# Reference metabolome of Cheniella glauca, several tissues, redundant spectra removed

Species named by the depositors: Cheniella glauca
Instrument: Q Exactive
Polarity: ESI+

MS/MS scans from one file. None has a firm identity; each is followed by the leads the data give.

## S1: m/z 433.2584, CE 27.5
55.0550 | 12 = C4H7+; 67.0550 | 33 = C5H7+; 72.0815 | 11; 79.0548 | 21 = C6H7+; 81.0706 | 41 = C6H9+; 83.0860 | 10 = C6H11+; 91.0546 | 29 = C7H7+; 93.0704 | 17 = C7H9+; 95.0861 | 32 = C7H11+; 105.0702 | 21 = C8H9+; 107.0857 | 17 = C8H11+; 109.0648 | 10 = C7H9O+; 109.1014 | 17 = C8H13+; 119.0492 | 21 = C8H7O+; 119.0859 | 10 = C9H11+; 133.1013 | 14 = C10H13+; 135.1166 | 10 = C10H15+; 145.1015 | 11 = C11H13+; 147.0441 | 100 = C9H7O2+; 165.0546 | 25 = C9H9O3+; 287.0544 | 17; 313.1445 | 15
ID: C25H37O6+; most likely C25H36O6 as [M+H]+. No structure assigned.

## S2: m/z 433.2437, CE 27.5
55.0551 | 30 = C4H7+; 57.0344 | 29 = C3H5O+; 61.0293 | 56 = C2H5O2+; 67.0550 | 36 = C5H7+; 69.0343 | 26 = C4H5O+; 71.0499 | 28 = C4H7O+; 73.0292 | 26 = C3H5O2+; 79.0549 | 32 = C6H7+; 81.0706 | 65 = C6H9+; 85.0290 | 75 = C4H5O2+; 91.0395 | 34 = C3H7O3+; 91.0547 | 28 = C7H7+; 95.0861 | 73 = C7H11+; 97.0289 | 42 = C5H5O2+; 105.0702 | 25 = C8H9+; 119.0856 | 23 = C9H11+; 127.0391 | 22 = C6H7O3+; 161.1325 | 44 = C12H17+; 179.1431 | 32 = C12H19O+; 271.1903 | 60 = C15H27O4+; 287.0549 | 100; 341.2111 | 21
ID: Ion formula probably C21H37O9+.

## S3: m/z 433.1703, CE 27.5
53.0394 | 11 = C4H5+; 55.0551 | 20 = C4H7+; 69.0342 | 29 = C4H5O+; 71.0499 | 11 = C4H7O+; 79.0548 | 11 = C6H7+; 81.0341 | 42 = C5H5O+; 81.0705 | 49 = C6H9+; 83.0498 | 21 = C5H7O+; 85.0290 | 36 = C4H5O2+; 97.0290 | 23 = C5H5O2+; 99.0445 | 42 = C5H7O2+; 99.0809 | 18 = C6H11O+; 109.0287 | 47 = C6H5O2+; 109.0651 | 30 = C7H9O+; 117.0912 | 16 = C6H13O2+; 127.0391 | 100 = C6H7O3+; 127.0754 | 55 = C7H11O2+; 137.0234 | 30 = C7H5O3+; 145.0496 | 11 = C6H9O4+; 157.0859 | 19 = C8H13O3+; 173.0809 | 58 = C8H13O4+; 389.1235 | 11
ID: C19H29O11+; most likely C19H28O11 as [M+H]+. No structure assigned.
